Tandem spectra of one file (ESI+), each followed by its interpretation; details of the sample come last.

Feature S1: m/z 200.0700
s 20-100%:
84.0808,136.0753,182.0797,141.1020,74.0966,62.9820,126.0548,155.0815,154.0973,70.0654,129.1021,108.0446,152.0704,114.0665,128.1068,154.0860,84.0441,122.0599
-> By mass alone: 136.0753 C8H10NO+, 126.0548 C6H8NO2+, 122.0599 C7H8NO+, 108.0446 C6H6NO+, 74.0966 C4H12N+, 70.0654 C4H8N+. tR 0.3 min.

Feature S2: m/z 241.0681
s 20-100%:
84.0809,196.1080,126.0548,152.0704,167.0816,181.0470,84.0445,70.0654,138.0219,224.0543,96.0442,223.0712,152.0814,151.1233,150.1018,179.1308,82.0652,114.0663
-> Precursor loses C2H4O2 to 181.0470. By mass alone: 167.0816 C8H11N2O2+, 114.0663 C4H8N3O+, 96.0442 C5H6NO+, 84.0445 C4H6NO+, 82.0652 C5H8N+, 70.0654 C4H8N+. tR 0.3 min.

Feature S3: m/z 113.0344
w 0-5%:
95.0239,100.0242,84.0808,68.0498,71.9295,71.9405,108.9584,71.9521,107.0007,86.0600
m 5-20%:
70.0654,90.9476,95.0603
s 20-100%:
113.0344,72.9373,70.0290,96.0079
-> Likely Uracil, O=c1cc[nH]c(=O)[nH]1 (C4H4N2O2, [M+H]+). tR 0.3 min.

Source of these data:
Organism: Rattus norvegicus
MS platform: Q Exactive
This injection: material: cecum; extract: 50% MeOH; method: C18 reverse phase, positive mode, Q Exactive; setting: site MI
Study: CMI - SEED - Cecum Metabolomics
